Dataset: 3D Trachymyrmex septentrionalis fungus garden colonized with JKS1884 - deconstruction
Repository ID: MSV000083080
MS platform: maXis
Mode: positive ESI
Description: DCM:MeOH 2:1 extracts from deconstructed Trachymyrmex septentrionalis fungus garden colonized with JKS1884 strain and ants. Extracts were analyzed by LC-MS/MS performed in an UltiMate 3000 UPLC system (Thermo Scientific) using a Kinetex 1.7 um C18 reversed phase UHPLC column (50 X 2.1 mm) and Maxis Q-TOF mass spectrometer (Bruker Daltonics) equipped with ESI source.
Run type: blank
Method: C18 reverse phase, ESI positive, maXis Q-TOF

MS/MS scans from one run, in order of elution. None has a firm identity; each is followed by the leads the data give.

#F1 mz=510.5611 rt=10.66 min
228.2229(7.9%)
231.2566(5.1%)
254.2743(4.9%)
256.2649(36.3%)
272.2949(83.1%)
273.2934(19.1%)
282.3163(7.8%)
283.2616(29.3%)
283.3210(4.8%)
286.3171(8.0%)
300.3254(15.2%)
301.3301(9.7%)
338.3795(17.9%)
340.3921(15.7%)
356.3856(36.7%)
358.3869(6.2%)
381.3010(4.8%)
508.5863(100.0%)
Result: Ion formula C34H72NO+; adduct and structure open.

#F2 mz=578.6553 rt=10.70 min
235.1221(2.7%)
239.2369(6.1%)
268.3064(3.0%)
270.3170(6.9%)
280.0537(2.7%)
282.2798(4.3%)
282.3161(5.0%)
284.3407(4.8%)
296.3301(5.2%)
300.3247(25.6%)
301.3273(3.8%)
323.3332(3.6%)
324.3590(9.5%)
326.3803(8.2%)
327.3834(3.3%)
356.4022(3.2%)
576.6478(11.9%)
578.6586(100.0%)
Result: Tentative composition C40H84N+. A better scan would help confirm this.

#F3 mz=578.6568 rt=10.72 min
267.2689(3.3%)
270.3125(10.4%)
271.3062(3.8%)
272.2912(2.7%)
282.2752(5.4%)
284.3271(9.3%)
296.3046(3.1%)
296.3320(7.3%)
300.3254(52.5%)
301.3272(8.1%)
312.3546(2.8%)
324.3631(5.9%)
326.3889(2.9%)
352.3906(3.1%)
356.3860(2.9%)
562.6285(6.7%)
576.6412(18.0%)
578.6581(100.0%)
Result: Tentative composition C40H84N+. A better scan would help confirm this.

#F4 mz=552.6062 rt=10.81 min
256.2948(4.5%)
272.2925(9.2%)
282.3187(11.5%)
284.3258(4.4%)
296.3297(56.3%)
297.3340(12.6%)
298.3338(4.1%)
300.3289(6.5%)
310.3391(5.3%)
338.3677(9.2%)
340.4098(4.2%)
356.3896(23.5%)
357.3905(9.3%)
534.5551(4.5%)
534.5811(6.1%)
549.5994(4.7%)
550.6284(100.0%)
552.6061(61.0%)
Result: Tentative composition C37H78NO+.

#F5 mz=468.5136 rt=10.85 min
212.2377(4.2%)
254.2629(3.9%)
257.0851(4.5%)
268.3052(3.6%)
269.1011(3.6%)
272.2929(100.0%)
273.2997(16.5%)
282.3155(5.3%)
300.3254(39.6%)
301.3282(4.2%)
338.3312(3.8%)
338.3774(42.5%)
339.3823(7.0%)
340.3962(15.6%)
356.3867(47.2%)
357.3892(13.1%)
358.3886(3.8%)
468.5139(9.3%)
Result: Ion formula C31H66NO+; adduct and structure open. A better scan would help confirm this.

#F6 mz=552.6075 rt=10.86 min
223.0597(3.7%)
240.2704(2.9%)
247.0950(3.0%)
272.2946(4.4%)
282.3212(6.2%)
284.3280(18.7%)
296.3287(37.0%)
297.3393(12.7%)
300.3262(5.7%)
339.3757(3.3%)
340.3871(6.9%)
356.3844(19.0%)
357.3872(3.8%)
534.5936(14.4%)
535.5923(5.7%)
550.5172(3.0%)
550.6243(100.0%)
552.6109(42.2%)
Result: Tentative composition C37H78NO+.

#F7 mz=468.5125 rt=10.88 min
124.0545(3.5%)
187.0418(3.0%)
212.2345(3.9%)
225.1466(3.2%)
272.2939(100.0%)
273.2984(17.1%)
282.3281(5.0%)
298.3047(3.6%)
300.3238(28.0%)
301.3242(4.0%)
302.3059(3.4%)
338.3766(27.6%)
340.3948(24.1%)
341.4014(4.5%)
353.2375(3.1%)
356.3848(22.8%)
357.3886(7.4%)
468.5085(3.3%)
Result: Ion formula C31H66NO+; adduct and structure open. Class: Organonitrogen compounds. A better scan would help confirm this.
Peak assignments: 272.2939 C17H38NO+; 340.3948 C23H50N+

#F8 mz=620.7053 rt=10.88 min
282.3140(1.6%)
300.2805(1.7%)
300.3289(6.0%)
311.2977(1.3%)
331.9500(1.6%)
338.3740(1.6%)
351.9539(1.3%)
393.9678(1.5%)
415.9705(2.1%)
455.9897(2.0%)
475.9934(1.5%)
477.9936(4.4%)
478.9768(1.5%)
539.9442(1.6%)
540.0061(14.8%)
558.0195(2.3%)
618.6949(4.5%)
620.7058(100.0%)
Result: Reads as inorganic or metal-containing ion. A better scan would help confirm this.

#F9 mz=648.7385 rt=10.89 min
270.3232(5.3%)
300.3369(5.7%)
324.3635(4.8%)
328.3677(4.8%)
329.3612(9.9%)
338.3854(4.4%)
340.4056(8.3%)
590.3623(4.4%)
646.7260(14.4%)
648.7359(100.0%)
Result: Tentative composition C45H94N+.

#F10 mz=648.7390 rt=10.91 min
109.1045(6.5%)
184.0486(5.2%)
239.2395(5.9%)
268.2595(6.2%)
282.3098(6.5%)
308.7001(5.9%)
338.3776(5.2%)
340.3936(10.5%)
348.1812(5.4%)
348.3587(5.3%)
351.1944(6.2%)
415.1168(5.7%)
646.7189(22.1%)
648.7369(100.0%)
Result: Tentative composition C45H94N+. A better scan would help confirm this.

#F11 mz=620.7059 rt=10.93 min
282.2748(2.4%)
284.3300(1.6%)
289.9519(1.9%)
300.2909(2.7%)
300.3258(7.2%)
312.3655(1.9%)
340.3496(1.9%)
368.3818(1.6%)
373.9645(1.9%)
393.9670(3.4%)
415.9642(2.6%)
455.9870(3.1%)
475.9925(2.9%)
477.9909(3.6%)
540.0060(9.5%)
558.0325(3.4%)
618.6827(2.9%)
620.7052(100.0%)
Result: Reads as inorganic or metal-containing ion. A better scan would help confirm this.

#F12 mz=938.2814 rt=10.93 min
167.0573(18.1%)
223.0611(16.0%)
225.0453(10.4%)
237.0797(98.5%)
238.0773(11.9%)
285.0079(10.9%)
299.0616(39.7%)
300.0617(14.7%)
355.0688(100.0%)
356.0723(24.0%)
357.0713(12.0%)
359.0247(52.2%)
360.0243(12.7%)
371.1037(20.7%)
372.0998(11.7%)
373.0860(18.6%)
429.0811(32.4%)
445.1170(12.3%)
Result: Reads as siloxane background ion.

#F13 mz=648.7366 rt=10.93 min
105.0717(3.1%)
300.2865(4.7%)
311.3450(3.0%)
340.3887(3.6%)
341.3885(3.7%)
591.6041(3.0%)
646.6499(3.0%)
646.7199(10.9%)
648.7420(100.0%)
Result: Tentative composition C45H94N+.

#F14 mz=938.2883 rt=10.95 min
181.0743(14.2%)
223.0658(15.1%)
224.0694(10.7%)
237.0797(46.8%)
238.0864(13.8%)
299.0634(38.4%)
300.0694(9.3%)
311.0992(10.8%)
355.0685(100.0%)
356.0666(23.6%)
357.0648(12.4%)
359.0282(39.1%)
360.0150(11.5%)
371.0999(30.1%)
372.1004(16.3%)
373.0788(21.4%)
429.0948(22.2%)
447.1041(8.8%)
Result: Reads as siloxane background ion.

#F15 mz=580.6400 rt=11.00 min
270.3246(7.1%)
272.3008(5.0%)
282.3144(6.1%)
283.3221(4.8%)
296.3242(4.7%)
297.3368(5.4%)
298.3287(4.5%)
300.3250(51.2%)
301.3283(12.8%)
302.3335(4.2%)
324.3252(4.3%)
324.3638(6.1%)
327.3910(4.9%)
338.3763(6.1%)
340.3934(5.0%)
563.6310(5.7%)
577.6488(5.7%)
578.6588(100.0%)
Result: Tentative composition C39H82NO+. A better scan would help confirm this.

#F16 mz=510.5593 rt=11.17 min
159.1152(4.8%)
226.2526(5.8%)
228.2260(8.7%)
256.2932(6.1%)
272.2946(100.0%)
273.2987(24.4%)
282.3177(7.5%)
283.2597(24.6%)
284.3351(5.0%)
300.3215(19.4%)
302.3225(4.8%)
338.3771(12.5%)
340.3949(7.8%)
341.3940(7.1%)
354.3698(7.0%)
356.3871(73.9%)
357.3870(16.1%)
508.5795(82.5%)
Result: Ion formula C34H72NO+; adduct and structure open. A better scan would help confirm this.

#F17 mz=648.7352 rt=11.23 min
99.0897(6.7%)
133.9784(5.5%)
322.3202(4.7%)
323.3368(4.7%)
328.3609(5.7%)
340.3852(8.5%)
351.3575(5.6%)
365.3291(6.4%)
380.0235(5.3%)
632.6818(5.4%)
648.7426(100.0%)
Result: Tentative composition C45H94N+. A better scan would help confirm this.

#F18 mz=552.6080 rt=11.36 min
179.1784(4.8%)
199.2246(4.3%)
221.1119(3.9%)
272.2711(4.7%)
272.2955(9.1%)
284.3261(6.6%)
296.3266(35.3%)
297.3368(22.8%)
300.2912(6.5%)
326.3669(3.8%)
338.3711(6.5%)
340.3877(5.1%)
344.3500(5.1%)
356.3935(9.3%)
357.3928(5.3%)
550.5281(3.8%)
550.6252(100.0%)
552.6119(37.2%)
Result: Tentative composition C37H78NO+. Some main peaks are unassigned, so the spectrum may be mixed.

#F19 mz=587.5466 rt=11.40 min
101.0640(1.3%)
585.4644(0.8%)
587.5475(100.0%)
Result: Ion formula C36H72N2NaO2+; adduct and structure open. This ion alone may not settle the call.

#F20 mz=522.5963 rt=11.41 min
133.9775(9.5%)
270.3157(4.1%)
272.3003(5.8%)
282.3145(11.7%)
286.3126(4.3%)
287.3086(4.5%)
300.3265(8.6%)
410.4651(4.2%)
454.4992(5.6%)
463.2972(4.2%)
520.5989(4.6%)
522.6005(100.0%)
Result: Tentative composition C36H76N+.

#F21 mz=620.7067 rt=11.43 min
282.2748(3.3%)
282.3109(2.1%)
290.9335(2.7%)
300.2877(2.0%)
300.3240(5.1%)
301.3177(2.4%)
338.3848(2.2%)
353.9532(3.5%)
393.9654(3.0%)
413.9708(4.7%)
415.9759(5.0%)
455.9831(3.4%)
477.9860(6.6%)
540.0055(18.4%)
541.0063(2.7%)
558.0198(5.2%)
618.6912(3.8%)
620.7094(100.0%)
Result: Reads as inorganic or metal-containing ion.

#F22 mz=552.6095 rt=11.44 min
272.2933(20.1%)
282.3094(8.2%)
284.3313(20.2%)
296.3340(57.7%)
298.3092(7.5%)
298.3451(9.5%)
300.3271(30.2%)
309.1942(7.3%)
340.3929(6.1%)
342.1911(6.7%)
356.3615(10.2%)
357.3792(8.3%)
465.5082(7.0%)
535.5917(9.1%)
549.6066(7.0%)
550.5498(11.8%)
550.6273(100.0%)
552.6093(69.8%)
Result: Tentative composition C37H78NO+. A better scan would help confirm this.

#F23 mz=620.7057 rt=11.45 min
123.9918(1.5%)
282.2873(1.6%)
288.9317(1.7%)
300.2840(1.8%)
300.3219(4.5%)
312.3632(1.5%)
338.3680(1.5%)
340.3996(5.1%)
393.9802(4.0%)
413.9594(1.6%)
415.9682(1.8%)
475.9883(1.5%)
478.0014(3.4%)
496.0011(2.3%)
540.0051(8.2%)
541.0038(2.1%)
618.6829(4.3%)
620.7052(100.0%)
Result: Reads as inorganic or metal-containing ion. A better scan would help confirm this.

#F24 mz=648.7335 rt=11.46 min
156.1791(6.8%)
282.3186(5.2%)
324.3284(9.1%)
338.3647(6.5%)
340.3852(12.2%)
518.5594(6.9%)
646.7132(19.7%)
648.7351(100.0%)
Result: Tentative composition C45H94N+. A better scan would help confirm this.

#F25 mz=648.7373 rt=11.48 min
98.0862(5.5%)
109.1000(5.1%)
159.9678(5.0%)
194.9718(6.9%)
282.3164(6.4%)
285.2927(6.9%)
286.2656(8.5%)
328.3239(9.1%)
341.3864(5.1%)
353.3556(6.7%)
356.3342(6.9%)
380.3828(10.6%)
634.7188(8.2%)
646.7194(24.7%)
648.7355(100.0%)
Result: Tentative composition C45H94N+. A better scan would help confirm this.
